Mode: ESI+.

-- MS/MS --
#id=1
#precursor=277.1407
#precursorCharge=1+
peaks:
59.0686 = 2
61.9445 = 2
69.0702 = 2 [C5H9+]
70.0893 = 2
81.0703 = 3 [C6H9+ loss of C8H13NaO4]
93.0698 = 4 [C7H9+ loss of C7H13NaO4]
95.0858 = 3 [C7H11+ loss of C7H11NaO4]
107.0857 = 11 [C8H11+ loss of C6H11NaO4]
121.1008 = 3 [C9H13+ loss of C5H9NaO4]
135.1171 = 3 [C10H15+ loss of C4H7NaO4]
149.1324 = 4 [C11H17+ loss of C3H5NaO4]
161.1331 = 2 [C12H17+ loss of C2H5NaO4]
163.1119 = 2 [C11H15O+ loss of C3H7NaO3]
207.0840 = 2
277.1409 = 100 [precursor]
Annotation: C14H22NaO4+; most likely C14H22O4 as [M+Na]+. No structure assigned. This scan alone may not settle the call. (p = 0.84). Elutes at 4.8 min.

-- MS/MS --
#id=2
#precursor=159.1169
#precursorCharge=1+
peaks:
52.9123 = 1
57.0704 = 3 [C4H9+ loss of C8H6]
66.9802 = 2
73.9786 = 1
79.9116 = 1
91.0545 = 2 [C7H7+ loss of C5H8]
97.0306 = 2
102.0915 = 10
105.0701 = 2 [C8H9+ loss of C4H6]
117.0698 = 11 [C9H9+ loss of C3H6]
117.9599 = 8
131.0858 = 17 [C10H11+ loss of C2H4]
144.0933 = 7 [C11H12+•]
159.1171 = 100 [precursor]
Annotation: C12H15+; most likely C12H16O as [M+H-H2O]+. No structure assigned. This scan alone may not settle the call. (p = 0.73). Elutes at 4.8 min.
Structure candidates for C12H16O [M+H-H2O]+, most likely first: 1,6-dimethyl-3,4-dihydro-2H-naphthalen-1-ol, Cc1ccc2c(c1)CCCC2(C)O 8% | 4,6-dimethyl-1,2,3,4-tetrahydronaphthalen-1-ol, Cc1ccc2c(c1)C(C)CCC2O 8% | 2,2,4-trimethyl-1,3-dihydroinden-1-ol, Cc1cccc2c1CC(C)(C)C2O 4% | 2,2,6-trimethyl-1,3-dihydroinden-1-ol, Cc1ccc2c(c1)C(O)C(C)(C)C2 3% | none of these 77%

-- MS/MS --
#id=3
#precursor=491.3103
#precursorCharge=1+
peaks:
69.0702 = 6 [C5H9+]
82.0652 = 9 [C5H8N+]
84.0809 = 100 [C5H10N+]
100.1122 = 16 [C6H14N+]
128.0706 = 22 [C6H10NO2+]
128.1071 = 15 [C7H14NO+]
130.0862 = 49 [C6H12NO2+]
166.1587 = 15 [C11H20N+]
173.1325 = 6 [C13H17+]
183.1857 = 20 [C11H23N2+]
192.1385 = 6 [C12H18NO+]
201.1268 = 7 [C14H17O+]
255.1701 = 42 [C13H23N2O3+]
327.1936 = 16
342.2085 = 6
360.2183 = 7 [C21H30NO4+ loss of C6H13NO2]
405.2383 = 6 [C22H33N2O5+ loss of C5H10O]
410.2685 = 6 [C26H36NO3+ loss of CH7NO3]
455.2909 = 9 [C27H39N2O4+ loss of 2 H2O]
473.3007 = 88 [C27H41N2O5+ loss of H2O]
474.3055 = 5
491.3137 = 27 [precursor]
Annotation: Tentative composition C27H43N2O6+. (p = 0.77). Elutes at 4.6 min.

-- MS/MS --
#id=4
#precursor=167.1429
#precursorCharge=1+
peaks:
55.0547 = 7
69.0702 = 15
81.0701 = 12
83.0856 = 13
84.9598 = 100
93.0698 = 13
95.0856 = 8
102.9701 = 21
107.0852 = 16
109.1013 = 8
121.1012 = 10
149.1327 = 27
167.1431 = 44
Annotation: Ion formula C11H19O+; adduct and structure open. Elutes at 4.4 min.

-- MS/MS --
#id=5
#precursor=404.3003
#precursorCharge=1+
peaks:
86.0602 = 24 [C4H8NO+]
104.0706 = 100 [C4H10NO2+]
239.1771 = 4
404.2998 = 14 [precursor]
Annotation: Tentatively the lipid CAR 14:0;O2 (C21H41NO6, [M+H]+). This scan alone may not settle the call. (p = 0.50). Elutes at 4.4 min.

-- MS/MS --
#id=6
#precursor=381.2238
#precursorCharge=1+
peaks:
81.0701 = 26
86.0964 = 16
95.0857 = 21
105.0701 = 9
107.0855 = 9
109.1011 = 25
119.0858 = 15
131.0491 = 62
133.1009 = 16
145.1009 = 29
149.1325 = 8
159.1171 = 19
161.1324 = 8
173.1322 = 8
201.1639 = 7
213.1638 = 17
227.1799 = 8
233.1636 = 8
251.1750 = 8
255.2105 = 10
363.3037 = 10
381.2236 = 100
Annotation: Small ions: 173.1322 C13H17+, 161.1324 C12H17+, 159.1171 C12H15+, 149.1325 C11H17+, 145.1009 C11H13+, 133.1009 C10H13+, 119.0858 C9H11+, 109.1011 C8H13+, 107.0855 C8H11+, 105.0701 C8H9+, 95.0857 C7H11+, 86.0964 C5H12N+, 81.0701 C6H9+. Often a marker: 86.0964 (leucine or isoleucine immonium); isomers are possible. No confident formula. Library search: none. Elutes at 4.4 min.

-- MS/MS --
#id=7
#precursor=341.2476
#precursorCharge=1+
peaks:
93.0706 = 7 [C7H9+]
95.0857 = 11 [C7H11+]
105.0696 = 8 [C8H9+]
107.0861 = 6 [C8H11+]
116.9383 = 6
119.0855 = 12 [C9H11+]
121.8419 = 6
140.9429 = 8
145.1012 = 8 [C11H13+ loss of C12H20O2]
148.8612 = 7
171.1174 = 11 [C13H15+ loss of C10H18O2]
213.1635 = 8 [C16H21+ loss of C7H12O2]
275.9174 = 7
281.2274 = 12 [C21H29+ loss of C2H4O2]
300.1943 = 10
304.9388 = 7
341.2484 = 100 [precursor]
Annotation: Tentatively C#CC1(OC(C)=O)CCC2C3CCC4CC=CCC4(C)C3CCC21C (C23H32O2, [M+H]+). (p = 0.59). Elutes at 4.6 min.
Structure candidates for C23H32O2 [M+H]+, most likely first: C#CC1(OC(C)=O)CCC2C3CCC4CC=CCC4(C)C3CCC21C 59% | none of these 41%

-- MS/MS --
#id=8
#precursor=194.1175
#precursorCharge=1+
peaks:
58.0656 = 23 [C3H8N+ loss of C8H8O2]
135.0441 = 69 [C8H7O2+ loss of C3H9N]
194.1175 = 100 [precursor]
Annotation: Tentatively (4-carboxyphenyl)methyl-trimethylazanium, C[N+](C)(C)Cc1ccc(C(=O)O)cc1 (C11H16NO2, [M]+). (p = 0.57). Elutes at 4.6 min.
Structure candidates for C11H16NO2 [M]+, most likely first: (4-carboxyphenyl)methyl-trimethylazanium, C[N+](C)(C)Cc1ccc(C(=O)O)cc1 57% | (3-carboxyphenyl)methyl-trimethylazanium, C[N+](C)(C)Cc1cccc(C(=O)O)c1 6% | none of these 37%

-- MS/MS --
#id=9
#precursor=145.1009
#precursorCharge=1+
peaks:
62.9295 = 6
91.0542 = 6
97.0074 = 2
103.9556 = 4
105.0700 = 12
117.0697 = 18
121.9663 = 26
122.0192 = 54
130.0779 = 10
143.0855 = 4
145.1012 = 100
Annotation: Ion formula C11H13+; adduct and structure open. This scan alone may not settle the call. Elutes at 4.3 min.

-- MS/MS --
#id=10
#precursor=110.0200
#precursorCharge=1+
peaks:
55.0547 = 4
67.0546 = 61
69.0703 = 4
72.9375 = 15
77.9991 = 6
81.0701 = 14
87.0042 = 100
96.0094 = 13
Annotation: Probably not a sample metabolite as such: magnesium adduct ion, MgC2H4N3O+. This scan alone may not settle the call. (p = 0.90). Elutes at 4.8 min.

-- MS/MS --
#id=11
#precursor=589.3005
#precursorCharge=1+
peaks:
84.9138 = 4
142.9388 = 4
299.1391 = 18 [C17H19N2O3+]
301.1531 = 6
333.1829 = 25 [C21H23N3O+•]
346.1922 = 57 [C22H24N3O+]
348.2069 = 50 [C22H26N3O+]
392.1957 = 17 [C23H26N3O3+ loss of C10H15NO3]
405.2023 = 9 [C21H29N2O6+ loss of C12H12N2]
406.2112 = 22 [C24H28N3O3+ loss of C9H13NO3]
421.2370 = 21
464.2182 = 100 [C26H30N3O5+ loss of C7H11NO]
465.2246 = 42 [C26H31N3O5+•]
466.2340 = 16 [C26H32N3O5+ loss of C7H9NO]
589.3019 = 9 [precursor]
Annotation: C33H41N4O6+; most likely C33H40N4O6 as [M+H]+. No structure assigned. (p = 0.83). Elutes at 4.3 min.
Structure candidates for C33H40N4O6 [M+H]+, most likely first: CC=C1C(=CC2=NC(=Cc3[nH]c(CC4NC(=O)C(CC)=C4C)c(C)c3CCC(=O)O)C(CCC(=O)O)=C2C)NC(=O)C1C (in silico) 10% | none of these 90%

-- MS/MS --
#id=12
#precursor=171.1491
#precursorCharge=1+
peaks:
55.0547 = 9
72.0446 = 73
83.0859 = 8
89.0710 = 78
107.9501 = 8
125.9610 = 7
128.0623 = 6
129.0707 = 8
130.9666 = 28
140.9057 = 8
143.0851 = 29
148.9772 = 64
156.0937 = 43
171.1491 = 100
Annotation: Tentatively 3-Cyclohexyl-1,1-dimethylurea, CN(C)C(=O)NC1CCCCC1 (C9H18N2O, [M+H]+). Elutes at 4.6 min.

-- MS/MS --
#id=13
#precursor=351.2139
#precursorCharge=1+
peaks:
67.0545 = 11 [C5H7+]
81.0704 = 25 [C6H9+]
93.0698 = 20 [C7H9+]
95.0853 = 26 [C7H11+]
105.0697 = 11 [C8H9+]
107.0853 = 16 [C8H11+]
145.1015 = 45 [C11H13+]
147.1169 = 21 [C11H15+]
156.9237 = 13
157.1018 = 21 [C12H13+ loss of C6H19NaO5]
159.1170 = 18 [C12H15+ loss of C6H17NaO5]
173.1319 = 16 [C13H17+ loss of C5H15NaO5]
197.1333 = 17 [C15H17+ loss of C3H15NaO5]
211.1477 = 19 [C16H19+ loss of C2H13NaO5]
279.1721 = 12
335.2373 = 100
Annotation: Tentative composition C18H32NaO5+. This scan alone may not settle the call. (p = 0.78). Elutes at 4.7 min.

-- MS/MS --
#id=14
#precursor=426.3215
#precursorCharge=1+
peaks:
81.0702 = 11 [C6H9+]
95.0854 = 13 [C7H11+]
105.0700 = 5 [C8H9+]
107.0855 = 6 [C8H11+]
109.1013 = 9 [C8H13+]
119.0860 = 6 [C9H11+]
121.1015 = 11 [C9H13+]
133.1011 = 11 [C10H13+]
145.1012 = 6 [C11H13+]
147.1169 = 14 [C11H15+]
159.1169 = 24 [C12H15+]
161.1323 = 14 [C12H17+]
173.1328 = 15 [C13H17+]
199.1485 = 6 [C15H19+]
207.1376 = 4 [C13H19O2+]
213.1643 = 5 [C16H21+]
241.1956 = 5
319.2409 = 9
337.2527 = 33 [C24H33O+ loss of H11NO4]
355.2631 = 100 [C24H35O2+ loss of H9NO3]
356.2666 = 14
373.2747 = 38 [C24H37O3+ loss of 2 H2O + NH3]
Annotation: Likely Muricholic acid, CC(CCC(=O)O)C1CCC2C3C(O)C(O)C4CC(O)CCC4(C)C3CCC12C (C24H40O5, [M+NH4]+). Class: Steroids and steroid derivatives. (p = 0.72). Elutes at 4.5 min.
Structure candidates for C24H40O5 [M+NH4]+, most likely first: Muricholic acid, CC(CCC(=O)O)C1CCC2C3C(O)C(O)C4CC(O)CCC4(C)C3CCC12C 72% | CC(CCC(=O)O)C1CCC2C3C(O)CC4CC(O)CCC4(C)C3C(O)CC12C 5% | none of these 23%

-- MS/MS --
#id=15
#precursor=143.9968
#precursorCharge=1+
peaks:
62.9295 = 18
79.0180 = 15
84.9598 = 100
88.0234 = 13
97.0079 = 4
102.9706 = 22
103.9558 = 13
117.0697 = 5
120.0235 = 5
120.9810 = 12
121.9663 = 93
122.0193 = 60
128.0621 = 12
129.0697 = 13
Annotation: Likely inorganic or metal-containing ion. (p = 0.80). Elutes at 4.8 min.

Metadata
Organism or sample type: Mus musculus
Mass spectrometer: Q Exactive
Treatment: vehicle (borate-buffered saline)
Material: feces
Time: day 48
Method: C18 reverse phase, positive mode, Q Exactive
Setting: chronic disruption of rhythms
Latitude and longitude as deposited: 40.10 N, 107.25 W
Social defeat: SD
Strain: C57BL/6N
Study: ONR Primary - Stool
Keywords: GNPS, stool, sleep, metabolomics
Accession: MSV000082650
